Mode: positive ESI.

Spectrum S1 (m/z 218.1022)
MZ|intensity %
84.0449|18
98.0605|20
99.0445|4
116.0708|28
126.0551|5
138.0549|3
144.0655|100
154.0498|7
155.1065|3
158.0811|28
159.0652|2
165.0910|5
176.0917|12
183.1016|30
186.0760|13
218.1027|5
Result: [M+H]+ of C9H15NO5; a weak lead is 2-(butanoylamino)pentanedioic acid, CCCC(=O)NC(CCC(=O)O)C(=O)O or something close to it. Likely class: Carboxylic acids and derivatives. Eluted at 3.0 min.
Possible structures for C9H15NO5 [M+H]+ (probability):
- 0.30 dimethyl (2S)-2-acetamidopentanedioate, COC(=O)CCC(NC(C)=O)C(=O)OC
- 0.16 2-(butanoylamino)pentanedioic acid, CCCC(=O)NC(CCC(=O)O)C(=O)O
- 0.54 not listed
Annotated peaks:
- 218.1027: C9H16NO5+ precursor
- 186.0760: C8H12NO4+ loss of CH4O
- 176.0917: C7H14NO4+ loss of C2H2O
- 158.0811: C7H12NO3+ loss of C2H4O2
- 154.0498: C7H8NO3+ loss of C2H8O2
- 144.0655: C6H10NO3+ loss of C3H6O2
- 126.0551: C6H8NO2+ loss of C3H8O3
- 116.0708: C5H10NO2+ loss of C4H6O3
- 99.0445: C5H7O2+ loss of C4H9NO3
- 98.0605: C5H8NO+ loss of C4H8O4
- 84.0449: C4H6NO+ loss of C5H10O4

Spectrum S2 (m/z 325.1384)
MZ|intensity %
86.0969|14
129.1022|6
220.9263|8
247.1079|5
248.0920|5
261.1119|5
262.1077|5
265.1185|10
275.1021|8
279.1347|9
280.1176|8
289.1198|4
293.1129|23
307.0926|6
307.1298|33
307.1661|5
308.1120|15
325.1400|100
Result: Ion formula C15H21N2O6+; adduct and structure open. A better scan would help confirm this. Eluted at 3.0 min.
Annotated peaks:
- 325.1400: C15H21N2O6+ precursor
- 307.1298: C15H19N2O5+ loss of H2O
- 293.1129: C14H17N2O5+ loss of CH4O
- 289.1198: C15H17N2O4+ loss of 2 H2O
- 280.1176: C14H18NO5+ loss of CH3NO
- 279.1347: C14H19N2O4+ loss of CH2O2
- 265.1185: C13H17N2O4+ loss of C2H4O2
- 262.1077: C14H16NO4+ loss of CH5NO2
- 248.0920: C13H14NO4+ loss of C2H7NO2
- 247.1079: C13H15N2O3+ loss of C2H6O3
- 129.1022: C6H13N2O+ loss of C9H8O5
- 86.0969: C5H12N+

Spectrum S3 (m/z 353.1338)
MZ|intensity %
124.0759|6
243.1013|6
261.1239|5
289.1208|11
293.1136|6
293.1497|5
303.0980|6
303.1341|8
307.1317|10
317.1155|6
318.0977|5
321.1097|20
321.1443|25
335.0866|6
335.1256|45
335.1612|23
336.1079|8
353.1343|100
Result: Tentative composition C16H21N2O7+. Eluted at 3.0 min.

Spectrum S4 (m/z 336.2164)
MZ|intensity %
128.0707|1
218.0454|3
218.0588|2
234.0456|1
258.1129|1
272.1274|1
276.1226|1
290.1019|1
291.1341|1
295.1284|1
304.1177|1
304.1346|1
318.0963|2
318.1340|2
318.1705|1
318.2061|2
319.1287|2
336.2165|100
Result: Tentative composition C19H30NO4+. Eluted at 3.1 min.

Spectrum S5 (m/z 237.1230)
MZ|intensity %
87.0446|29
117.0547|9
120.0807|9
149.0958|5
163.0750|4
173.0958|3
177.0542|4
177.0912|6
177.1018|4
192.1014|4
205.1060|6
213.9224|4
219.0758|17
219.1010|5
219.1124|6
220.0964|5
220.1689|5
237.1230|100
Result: Ion C12H17N2O3+, likely [M+H]+ of C12H16N2O3; structure open. Eluted at 3.1 min.
Annotated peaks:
- 237.1230: C12H17N2O3+ precursor
- 220.0964: C12H14NO3+ loss of NH3
- 219.1124: C12H15N2O2+ loss of H2O
- 192.1014: C11H14NO2+ loss of CH3NO
- 177.1018: C10H13N2O+ loss of C2H4O2
- 177.0912: C11H13O2+ loss of CH4N2O
- 177.0542: C10H9O3+ loss of C2H8N2
- 163.0750: C10H11O2+ loss of C2H6N2O
- 149.0958: C10H13O+ loss of C2H4N2O2
- 120.0807: C8H10N+ loss of C4H7NO3
- 117.0547: C5H9O3+ loss of C7H8N2
- 87.0446: C4H7O2+ loss of C8H10N2O

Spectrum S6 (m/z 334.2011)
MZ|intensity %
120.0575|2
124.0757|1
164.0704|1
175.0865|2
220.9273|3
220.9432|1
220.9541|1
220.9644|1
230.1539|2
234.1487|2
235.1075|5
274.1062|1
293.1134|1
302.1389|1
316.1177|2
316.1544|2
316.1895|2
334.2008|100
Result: Ion formula C19H28NO4+; adduct and structure open. A better scan would help confirm this. Eluted at 3.1 min.

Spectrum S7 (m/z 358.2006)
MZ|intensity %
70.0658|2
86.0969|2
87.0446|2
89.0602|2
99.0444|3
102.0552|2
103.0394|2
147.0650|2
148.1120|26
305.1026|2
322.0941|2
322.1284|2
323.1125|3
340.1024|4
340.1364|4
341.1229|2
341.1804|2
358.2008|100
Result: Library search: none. Ranked ion formulas (unconfirmed): C21H28NO4+ 0.91. Top candidate: [M+H]+ of C21H27NO4. Under C21H28NO4+: main product ions: 148.1120 C10H14N+, 147.0650 C6H11O4+, 103.0394 C4H7O3+, 102.0552 C4H8NO2+, 99.0444 C5H7O2+, 87.0446 C4H7O2+, 86.0969 C5H12N+, 70.0658 C4H8N+. Eluted at 3.1 min.

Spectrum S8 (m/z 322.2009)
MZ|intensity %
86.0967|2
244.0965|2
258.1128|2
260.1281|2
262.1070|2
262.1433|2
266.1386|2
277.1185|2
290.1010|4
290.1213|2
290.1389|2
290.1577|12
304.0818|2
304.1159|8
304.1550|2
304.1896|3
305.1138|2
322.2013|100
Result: Tentative composition C18H28NO4+. Eluted at 3.1 min.

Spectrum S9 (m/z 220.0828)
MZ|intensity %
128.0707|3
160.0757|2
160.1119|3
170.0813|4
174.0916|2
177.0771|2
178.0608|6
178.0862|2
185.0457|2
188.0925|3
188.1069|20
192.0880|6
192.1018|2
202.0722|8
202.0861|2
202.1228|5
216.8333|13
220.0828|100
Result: Tentative composition C9H10N5O2+. This spectrum alone may not be enough to confirm it. Eluted at 3.1 min.

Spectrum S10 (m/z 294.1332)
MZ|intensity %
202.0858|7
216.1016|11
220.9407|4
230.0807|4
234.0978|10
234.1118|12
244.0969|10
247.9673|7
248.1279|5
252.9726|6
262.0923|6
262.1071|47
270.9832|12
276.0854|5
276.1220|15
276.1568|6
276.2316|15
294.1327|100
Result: Ion formula C15H20NO5+; adduct and structure open. Eluted at 3.1 min.

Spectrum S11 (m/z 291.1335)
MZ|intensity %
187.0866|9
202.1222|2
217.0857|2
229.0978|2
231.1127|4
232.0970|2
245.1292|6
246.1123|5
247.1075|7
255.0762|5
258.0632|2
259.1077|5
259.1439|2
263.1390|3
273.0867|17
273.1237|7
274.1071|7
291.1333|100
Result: Ion formula C15H19N2O4+; adduct and structure open. May be an in-source fragment. Eluted at 3.1 min.
Annotated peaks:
- 291.1333: C15H19N2O4+ precursor
- 274.1071: C15H16NO4+ loss of NH3
- 273.1237: C15H17N2O3+ loss of H2O
- 263.1390: C14H19N2O3+ loss of CO
- 259.1077: C14H15N2O3+ loss of CH4O
- 247.1075: C13H15N2O3+ loss of C2H4O
- 246.1123: C14H16NO3+ loss of CH3NO
- 245.1292: C14H17N2O2+ loss of CH2O2
- 232.0970: C13H14NO3+ loss of C2H5NO
- 231.1127: C13H15N2O2+ loss of C2H4O2
- 229.0978: C13H13N2O2+ loss of C2H6O2
- 217.0857: C13H13O3+ loss of C2H6N2O
- 202.1222: C13H16NO+ loss of C2H3NO3
- 187.0866: C11H11N2O+ loss of C4H8O3

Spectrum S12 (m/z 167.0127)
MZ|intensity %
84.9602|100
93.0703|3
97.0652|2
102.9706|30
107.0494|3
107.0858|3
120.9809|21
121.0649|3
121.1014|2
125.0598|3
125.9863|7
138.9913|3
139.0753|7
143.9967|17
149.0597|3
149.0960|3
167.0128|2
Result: Likely inorganic or metal-containing ion. Eluted at 3.1 min.

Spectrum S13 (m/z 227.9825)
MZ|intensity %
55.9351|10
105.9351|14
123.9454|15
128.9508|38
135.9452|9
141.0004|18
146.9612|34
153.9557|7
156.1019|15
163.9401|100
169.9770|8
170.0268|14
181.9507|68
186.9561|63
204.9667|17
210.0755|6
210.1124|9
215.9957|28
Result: Likely inorganic or metal-containing ion. Eluted at 3.1 min.

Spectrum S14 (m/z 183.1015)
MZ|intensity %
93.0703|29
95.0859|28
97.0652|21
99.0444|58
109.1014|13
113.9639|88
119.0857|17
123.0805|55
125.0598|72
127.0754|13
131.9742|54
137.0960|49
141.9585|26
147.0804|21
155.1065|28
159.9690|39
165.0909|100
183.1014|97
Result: Ion C10H15O3+, likely [M+H]+ of C10H14O3; structure open. Eluted at 3.1 min.
Annotated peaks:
- 183.1014: C10H15O3+ precursor
- 165.0909: C10H13O2+ loss of H2O
- 155.1065: C9H15O2+ loss of CO
- 147.0804: C10H11O+ loss of 2 H2O
- 137.0960: C9H13O+ loss of CH2O2
- 127.0754: C7H11O2+ loss of C3H4O
- 125.0598: C7H9O2+ loss of C3H6O
- 123.0805: C8H11O+ loss of C2H4O2
- 119.0857: C9H11+ loss of CH2O2 + H2O
- 109.1014: C8H13+ loss of C2H2O3
- 99.0444: C5H7O2+ loss of C5H8O
- 97.0652: C6H9O+ loss of C4H6O2
- 95.0859: C7H11+ loss of C3H4O3
- 93.0703: C7H9+ loss of C3H6O3

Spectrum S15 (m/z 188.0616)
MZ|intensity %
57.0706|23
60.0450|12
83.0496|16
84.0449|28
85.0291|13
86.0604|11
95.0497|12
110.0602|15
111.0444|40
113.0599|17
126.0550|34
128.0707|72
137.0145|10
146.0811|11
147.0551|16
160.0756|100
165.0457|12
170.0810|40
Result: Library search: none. No confident formula. Small ions: 128.0707 C6H10NO2+, 126.0550 C6H8NO2+, 113.0599 C6H9O2+, 111.0444 C6H7O2+, 110.0602 C6H8NO+. Eluted at 3.1 min.

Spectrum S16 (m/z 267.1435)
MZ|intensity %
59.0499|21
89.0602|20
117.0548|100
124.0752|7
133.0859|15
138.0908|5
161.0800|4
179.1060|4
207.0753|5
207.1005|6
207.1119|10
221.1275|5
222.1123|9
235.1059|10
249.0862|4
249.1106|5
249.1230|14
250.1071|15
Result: Ion C11H23O7+, likely [M+H]+ of C11H22O7; structure open. Likely class: Carboxylic acids and derivatives. A better scan would help confirm this. Eluted at 3.1 min.
Possible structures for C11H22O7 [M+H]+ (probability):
- 0.23 COC(=O)COCCOCCOCCOCCO
- 0.77 not listed
Annotated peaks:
- 133.0859: C6H13O3+ loss of C5H10O4
- 117.0548: C5H9O3+ loss of C6H14O4
- 89.0602: C4H9O2+ loss of C7H14O5
- 59.0499: C3H7O+

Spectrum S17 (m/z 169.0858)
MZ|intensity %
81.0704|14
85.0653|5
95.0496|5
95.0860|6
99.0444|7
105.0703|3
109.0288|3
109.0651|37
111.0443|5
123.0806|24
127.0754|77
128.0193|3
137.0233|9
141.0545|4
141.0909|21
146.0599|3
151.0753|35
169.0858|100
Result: Ion C9H13O3+, likely [M+H]+ of C9H12O3; structure open. A better scan would help confirm this. Eluted at 3.2 min.
Possible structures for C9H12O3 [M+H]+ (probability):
- 0.06 3-methyl-4,7-dioxooct-2-enal, CC(=O)CCC(=O)C(C)=CC=O
- 0.04 3-acetyl-4-methylhex-3-ene-2,5-dione, CC(=O)C(C)=C(C(C)=O)C(C)=O
- 0.04 4-acetylhept-3-ene-2,6-dione, CC(=O)C=C(CC(C)=O)C(C)=O
- 0.04 CC(=O)C1=C(C)OC2OCCC12
- 0.82 not listed
Annotated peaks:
- 169.0858: C9H13O3+ precursor
- 151.0753: C9H11O2+ loss of H2O
- 141.0909: C8H13O2+ loss of CO
- 141.0545: C7H9O3+ loss of C2H4
- 127.0754: C7H11O2+ loss of C2H2O
- 123.0806: C8H11O+ loss of CH2O2
- 111.0443: C6H7O2+ loss of C3H6O
- 109.0651: C7H9O+ loss of C2H4O2
- 109.0288: C6H5O2+ loss of C3H8O
- 99.0444: C5H7O2+ loss of C4H6O
- 95.0860: C7H11+ loss of C2H2O3
- 95.0496: C6H7O+ loss of C3H6O2
- 85.0653: C5H9O+ loss of C4H4O2
- 81.0704: C6H9+ loss of C3H4O3

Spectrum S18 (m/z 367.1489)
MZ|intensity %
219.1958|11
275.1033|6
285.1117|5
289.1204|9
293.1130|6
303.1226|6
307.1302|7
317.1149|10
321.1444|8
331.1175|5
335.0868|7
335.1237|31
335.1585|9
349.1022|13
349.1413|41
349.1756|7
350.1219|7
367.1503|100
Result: Tentative composition C17H23N2O7+. A better scan would help confirm this. Eluted at 3.2 min.

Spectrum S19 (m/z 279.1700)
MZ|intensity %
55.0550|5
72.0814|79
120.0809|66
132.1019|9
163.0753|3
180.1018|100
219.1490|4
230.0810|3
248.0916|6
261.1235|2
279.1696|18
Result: [M+H]+ of C15H22N2O3; a weak lead is COC(=O)C(Cc1ccccc1)NC(=O)C(N)C(C)C or something close to it. Likely class: Carboxylic acids and derivatives. Eluted at 3.2 min.
Possible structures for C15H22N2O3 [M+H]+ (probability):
- 0.35 COC(=O)C(Cc1ccccc1)NC(=O)C(N)C(C)C
- 0.08 methyl 2-(2-aminopentanoylamino)-3-phenylpropanoate, CCCC(N)C(=O)NC(Cc1ccccc1)C(=O)OC
- 0.57 not listed
Annotated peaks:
- 279.1696: C15H23N2O3+ precursor
- 180.1018: C10H14NO2+ loss of C5H9NO
- 132.1019: C6H14NO2+ loss of C9H9NO
- 120.0809: C8H10N+ loss of C7H13NO3
- 72.0814: C4H10N+
- 55.0550: C4H7+

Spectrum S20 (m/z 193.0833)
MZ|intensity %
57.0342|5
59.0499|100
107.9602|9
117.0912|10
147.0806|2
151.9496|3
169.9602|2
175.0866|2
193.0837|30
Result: Ion C9H14NaO3+, likely [M+Na]+ of C9H14O3; structure open. A better scan would help confirm this. Eluted at 3.2 min.
Annotated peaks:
- 193.0837: C9H14NaO3+ precursor
- 117.0912: C6H13O2+ loss of C3HNaO
- 59.0499: C3H7O+ loss of C6H7NaO2
- 57.0342: C3H5O+ loss of C6H9NaO2

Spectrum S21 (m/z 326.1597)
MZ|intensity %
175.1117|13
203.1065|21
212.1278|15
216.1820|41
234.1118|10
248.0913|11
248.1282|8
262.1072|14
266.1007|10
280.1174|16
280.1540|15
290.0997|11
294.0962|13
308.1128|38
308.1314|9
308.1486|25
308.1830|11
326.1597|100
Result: Tentative composition C16H24NO6+. A better scan would help confirm this. Eluted at 3.2 min.

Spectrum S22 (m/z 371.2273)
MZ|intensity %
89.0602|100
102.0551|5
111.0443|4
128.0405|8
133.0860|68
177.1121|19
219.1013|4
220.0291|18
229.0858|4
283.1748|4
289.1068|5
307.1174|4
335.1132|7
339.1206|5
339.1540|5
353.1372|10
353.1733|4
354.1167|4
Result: Likely Octaethylene glycol, OCCOCCOCCOCCOCCOCCOCCOCCO or a close isomer (C16H34O9, [M+H]+). Eluted at 3.2 min.
Possible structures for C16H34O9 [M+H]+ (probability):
- 0.35 Octaethylene glycol, OCCOCCOCCOCCOCCOCCOCCOCCO
- 0.65 not listed
Annotated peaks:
- 177.1121: C8H17O4+ loss of C8H18O5
- 133.0860: C6H13O3+
- 89.0602: C4H9O2+

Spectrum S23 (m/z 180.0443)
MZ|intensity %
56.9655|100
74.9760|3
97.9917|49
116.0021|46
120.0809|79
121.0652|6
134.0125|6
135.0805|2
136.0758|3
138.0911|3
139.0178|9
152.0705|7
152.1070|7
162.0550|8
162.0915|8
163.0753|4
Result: Reads as calcium adduct ion (CaC6H10N3O+). Eluted at 3.2 min.

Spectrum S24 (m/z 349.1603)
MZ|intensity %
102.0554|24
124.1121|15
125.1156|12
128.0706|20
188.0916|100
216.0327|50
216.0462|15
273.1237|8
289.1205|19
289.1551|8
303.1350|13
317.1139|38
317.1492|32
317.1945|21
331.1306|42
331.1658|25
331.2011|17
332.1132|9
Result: [M+H]+ of C14H24N2O8; a weak lead is O=C(O)CCN(CCC(=O)O)CCN(CCC(=O)O)CCC(=O)O or something close to it. Eluted at 3.2 min.

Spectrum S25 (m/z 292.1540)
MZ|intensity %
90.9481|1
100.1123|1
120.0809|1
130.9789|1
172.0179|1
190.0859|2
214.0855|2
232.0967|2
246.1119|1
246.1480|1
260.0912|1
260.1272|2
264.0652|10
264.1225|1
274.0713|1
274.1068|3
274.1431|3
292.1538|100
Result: Tentative composition C16H22NO4+. Eluted at 3.2 min.

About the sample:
Source given for the study: environmental samples
Study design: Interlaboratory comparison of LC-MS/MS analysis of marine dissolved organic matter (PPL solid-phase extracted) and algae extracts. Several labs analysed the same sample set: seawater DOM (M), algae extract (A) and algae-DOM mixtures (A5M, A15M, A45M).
Sample metadata: extract: PPL solid-phase extraction; method: laboratory 8; material: algae extract 15% in marine DOM
Data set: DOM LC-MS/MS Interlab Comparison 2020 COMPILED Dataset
